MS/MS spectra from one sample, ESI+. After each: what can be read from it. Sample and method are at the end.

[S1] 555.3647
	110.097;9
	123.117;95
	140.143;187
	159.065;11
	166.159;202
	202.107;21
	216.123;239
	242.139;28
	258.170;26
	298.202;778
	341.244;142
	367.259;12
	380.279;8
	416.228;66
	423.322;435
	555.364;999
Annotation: Likely formula C29H50N2O8 ([M+H]+, ion C29H51N2O8+). This scan alone may not settle the call. Estimated probability 0.81. Eluted at 7.0 min.
Peak assignments: m/z 123.117 C9H15+; m/z 140.143 C9H18N+; m/z 166.159 C11H20N+; m/z 216.123 C10H18NO4+; m/z 298.202 C16H28NO4+; m/z 341.244 C18H33N2O4+; m/z 416.228 C20H34NO8+; m/z 423.322 C24H43N2O4+; m/z 555.364 C29H51N2O8+ precursor

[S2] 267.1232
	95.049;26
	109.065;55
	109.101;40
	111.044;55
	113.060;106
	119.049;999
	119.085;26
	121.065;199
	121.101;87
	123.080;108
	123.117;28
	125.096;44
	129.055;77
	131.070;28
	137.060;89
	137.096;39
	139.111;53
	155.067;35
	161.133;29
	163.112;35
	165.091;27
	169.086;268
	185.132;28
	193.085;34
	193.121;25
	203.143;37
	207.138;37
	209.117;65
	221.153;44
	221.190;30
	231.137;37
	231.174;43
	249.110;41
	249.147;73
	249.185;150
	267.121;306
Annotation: Ion formula probably C14H19O5+. Another ion of the same compound would help confirm this. Estimated probability 0.69. Eluted at 6.9 min.
Peak assignments: m/z 109.065 C7H9O+; m/z 109.101 C8H13+; m/z 111.044 C6H7O2+; m/z 113.060 C6H9O2+; m/z 119.049 C8H7O+; m/z 121.065 C8H9O+; m/z 121.101 C9H13+; m/z 123.080 C8H11O+; m/z 125.096 C8H13O+; m/z 129.055 C6H9O3+; m/z 137.060 C8H9O2+; m/z 139.111 C9H15O+; m/z 169.086 C9H13O3+ (C5H6O2 lost); m/z 209.117 C12H17O3+ (C2H2O2 lost); m/z 249.110 C14H17O4+ (H2O lost); m/z 267.121 C14H19O5+ precursor

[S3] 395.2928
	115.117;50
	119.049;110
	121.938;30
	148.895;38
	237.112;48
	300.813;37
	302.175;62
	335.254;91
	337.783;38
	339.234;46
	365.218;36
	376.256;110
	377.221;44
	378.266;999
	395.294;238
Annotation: Ion formula probably C23H35N6+. This scan alone may not settle the call. Estimated probability 0.70. Eluted at 7.5 min.
Peak assignments: m/z 237.112 C14H13N4+; m/z 378.266 C23H32N5+ (NH3 lost); m/z 395.294 C23H35N6+ precursor

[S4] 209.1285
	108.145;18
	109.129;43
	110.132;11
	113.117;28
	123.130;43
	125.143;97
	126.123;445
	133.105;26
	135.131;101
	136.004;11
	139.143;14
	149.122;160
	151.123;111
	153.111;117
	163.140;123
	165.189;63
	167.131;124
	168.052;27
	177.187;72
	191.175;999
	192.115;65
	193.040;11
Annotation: The ion is C11H17N2O2+. This scan alone may not settle the call. Some main peaks are unassigned, so the spectrum may be mixed. Eluted at 8.1 min.

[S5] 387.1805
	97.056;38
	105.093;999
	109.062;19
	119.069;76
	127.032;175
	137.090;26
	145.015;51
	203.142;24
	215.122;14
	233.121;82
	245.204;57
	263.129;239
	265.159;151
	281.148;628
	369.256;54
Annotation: Ion formula probably C22H27O6+. Another ion of the same compound would help confirm this. Some main peaks are unassigned, so the spectrum may be mixed. Eluted at 7.4 min.

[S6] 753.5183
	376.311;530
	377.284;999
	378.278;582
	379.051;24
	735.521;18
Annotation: Ranked ion formulas (unconfirmed): C42H73O11+ (95% of fragment height). Eluted at 7.6 min.

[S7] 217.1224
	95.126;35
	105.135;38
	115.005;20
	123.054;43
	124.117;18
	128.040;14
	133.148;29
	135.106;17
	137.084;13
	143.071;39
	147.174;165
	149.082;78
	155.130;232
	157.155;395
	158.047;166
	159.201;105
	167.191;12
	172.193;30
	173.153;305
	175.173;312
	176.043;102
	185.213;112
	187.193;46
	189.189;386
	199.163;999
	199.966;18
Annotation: Ion formula probably C14H17O2+. This scan alone may not settle the call. Some main peaks are unassigned, so the spectrum may be mixed. Eluted at 7.9 min.

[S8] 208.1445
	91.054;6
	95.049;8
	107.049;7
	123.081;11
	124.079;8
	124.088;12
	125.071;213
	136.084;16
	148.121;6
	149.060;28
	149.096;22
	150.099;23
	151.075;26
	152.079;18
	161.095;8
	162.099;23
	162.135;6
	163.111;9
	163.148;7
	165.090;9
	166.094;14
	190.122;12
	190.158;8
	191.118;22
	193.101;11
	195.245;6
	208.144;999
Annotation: Likely formula C11H17N3O ([M+H]+, ion C11H18N3O+). Estimated probability 0.70. Eluted at 8.3 min.
Peak assignments: m/z 123.081 C8H11O+ (C3H7N3 lost); m/z 125.071 C6H9N2O+ (C5H9N lost); m/z 149.096 C10H13O+ (CH5N3 lost); m/z 191.118 C11H15N2O+ (NH3 lost); m/z 208.144 C11H18N3O+ precursor

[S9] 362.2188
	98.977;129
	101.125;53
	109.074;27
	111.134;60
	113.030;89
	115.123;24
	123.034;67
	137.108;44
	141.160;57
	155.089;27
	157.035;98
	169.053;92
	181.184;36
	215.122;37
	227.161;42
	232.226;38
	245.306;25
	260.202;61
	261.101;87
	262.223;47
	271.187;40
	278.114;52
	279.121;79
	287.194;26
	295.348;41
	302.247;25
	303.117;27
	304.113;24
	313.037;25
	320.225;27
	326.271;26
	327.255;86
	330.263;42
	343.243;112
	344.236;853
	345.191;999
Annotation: Ion formula probably C18H28N5O3+. Eluted at 6.7 min.

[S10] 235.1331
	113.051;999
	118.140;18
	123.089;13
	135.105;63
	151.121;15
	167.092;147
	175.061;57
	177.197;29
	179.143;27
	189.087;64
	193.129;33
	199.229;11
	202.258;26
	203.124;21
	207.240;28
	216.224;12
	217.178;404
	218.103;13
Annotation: Ion formula probably C14H19O3+. This scan alone may not settle the call. Some main peaks are unassigned, so the spectrum may be mixed. Eluted at 6.9 min.

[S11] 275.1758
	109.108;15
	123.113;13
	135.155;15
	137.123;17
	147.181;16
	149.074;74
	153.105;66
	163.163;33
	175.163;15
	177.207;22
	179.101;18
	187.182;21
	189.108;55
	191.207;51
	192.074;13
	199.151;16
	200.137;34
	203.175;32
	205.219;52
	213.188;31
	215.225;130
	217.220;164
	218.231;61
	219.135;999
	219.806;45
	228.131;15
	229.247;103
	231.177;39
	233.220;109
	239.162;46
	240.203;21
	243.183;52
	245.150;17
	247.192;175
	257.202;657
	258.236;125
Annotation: Ion formula probably C16H23N2O2+. Another ion of the same compound would help confirm this. Some main peaks are unassigned, so the spectrum may be mixed. Eluted at 7.3 min.

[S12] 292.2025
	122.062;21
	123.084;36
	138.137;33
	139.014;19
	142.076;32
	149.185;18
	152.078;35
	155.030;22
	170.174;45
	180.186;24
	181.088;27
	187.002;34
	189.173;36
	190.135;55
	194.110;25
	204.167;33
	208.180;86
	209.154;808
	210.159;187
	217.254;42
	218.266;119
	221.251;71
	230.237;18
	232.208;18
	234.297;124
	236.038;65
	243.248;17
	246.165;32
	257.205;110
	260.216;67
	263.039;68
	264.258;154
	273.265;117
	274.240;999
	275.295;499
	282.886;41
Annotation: Ion formula probably C16H26N3O2+. This scan alone may not settle the call. Eluted at 7.4 min.

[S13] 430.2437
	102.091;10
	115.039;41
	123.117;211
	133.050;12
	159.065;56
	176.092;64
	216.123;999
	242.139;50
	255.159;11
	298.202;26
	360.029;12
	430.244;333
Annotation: [M+H]+ of C21H35NO8, probably COC(=O)CCC(=O)OCCN1C(C)(C)CC(OC(=O)CCC(=O)OC)CC1(C)C. Likely class: Carboxylic acids and derivatives. Estimated probability 0.77. Eluted at 8.2 min.
Peak assignments: m/z 115.039 C5H7O3+ (piece *C(=O)CCC(=O)OC); m/z 123.117 C9H15+; m/z 159.065 C7H11O4+ (piece *CCOC(=O)CCC(=O)OC); m/z 176.092 C7H14NO4+; m/z 216.123 C10H18NO4+; m/z 242.139 C12H20NO4+; m/z 430.244 C21H36NO8+ precursor
Ranked candidates for C21H35NO8 [M+H]+: COC(=O)CCC(=O)OCCN1C(C)(C)CC(OC(=O)CCC(=O)OC)CC1(C)C: 0.77; not listed: 0.23

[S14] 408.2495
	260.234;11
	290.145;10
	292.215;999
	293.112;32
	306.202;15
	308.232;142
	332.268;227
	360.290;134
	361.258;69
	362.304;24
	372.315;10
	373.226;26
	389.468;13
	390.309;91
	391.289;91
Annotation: Ranked ion formulas (unconfirmed): C21H34N3O5+ (55% of fragment height). Eluted at 6.7 min.

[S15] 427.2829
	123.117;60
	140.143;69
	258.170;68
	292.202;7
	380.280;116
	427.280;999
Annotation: By mass alone: 140.143 C9H18N+, 123.117 C9H15+. Eluted at 6.8 min.

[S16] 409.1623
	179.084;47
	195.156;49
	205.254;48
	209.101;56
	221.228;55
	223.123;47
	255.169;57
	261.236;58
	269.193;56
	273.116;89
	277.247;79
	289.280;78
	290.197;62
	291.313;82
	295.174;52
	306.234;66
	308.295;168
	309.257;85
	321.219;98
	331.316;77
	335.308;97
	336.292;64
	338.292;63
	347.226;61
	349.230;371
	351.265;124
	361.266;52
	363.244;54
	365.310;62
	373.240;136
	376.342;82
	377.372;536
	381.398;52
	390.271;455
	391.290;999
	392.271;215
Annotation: Ion formula probably C22H26NaO6+. Another ion of the same compound would help confirm this. Eluted at 8.1 min.

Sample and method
Species: Homo sapiens
Acquired on: LTQ Orbitrap Velos
This injection: method: lipidomics LC-MS/MS, HSST3 column, positive mode; treatment: icMERS-CoV infection; material: primary lung fibroblasts; time: 48 h
Data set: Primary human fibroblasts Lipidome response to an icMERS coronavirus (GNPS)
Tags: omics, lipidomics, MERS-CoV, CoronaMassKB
